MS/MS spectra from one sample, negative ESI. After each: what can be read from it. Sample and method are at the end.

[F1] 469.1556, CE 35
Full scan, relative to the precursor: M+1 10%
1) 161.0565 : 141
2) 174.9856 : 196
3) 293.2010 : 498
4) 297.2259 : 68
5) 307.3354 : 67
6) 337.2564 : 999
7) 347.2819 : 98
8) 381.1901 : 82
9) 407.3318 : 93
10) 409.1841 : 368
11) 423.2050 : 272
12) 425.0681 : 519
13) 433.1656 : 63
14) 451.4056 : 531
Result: Best ion formula, uncertain: C18H29O14-. This scan alone may not settle the call. Much of the strong signal is not assigned to this ion. tR 31.8 min.

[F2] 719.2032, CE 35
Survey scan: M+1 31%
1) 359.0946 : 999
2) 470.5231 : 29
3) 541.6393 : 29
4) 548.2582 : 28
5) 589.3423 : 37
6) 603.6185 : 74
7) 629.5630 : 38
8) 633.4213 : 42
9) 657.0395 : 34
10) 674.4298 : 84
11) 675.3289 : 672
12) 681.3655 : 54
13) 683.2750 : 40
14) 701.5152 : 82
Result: Best ion formula, uncertain: C30H39O20-. tR 32.1 min.

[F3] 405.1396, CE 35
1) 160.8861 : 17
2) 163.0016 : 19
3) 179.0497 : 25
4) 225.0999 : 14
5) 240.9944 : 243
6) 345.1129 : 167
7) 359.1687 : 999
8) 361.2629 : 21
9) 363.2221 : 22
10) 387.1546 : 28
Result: Best ion formula, uncertain: C17H25O11-. This ion alone may not settle the call. Much of the strong signal is not assigned to this ion. The spectrum may be mixed. tR 32.2 min.

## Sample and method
Listed for the study as a whole: Petroselinum crispum, blank sample
Instrument: LTQ-FT (Thermo Fisher Scientific)
Sample: cultivar: Paramount; tissue: shoot; organism: Petroselinum crispum
Study: LC-MS analysis of parsley
Accession: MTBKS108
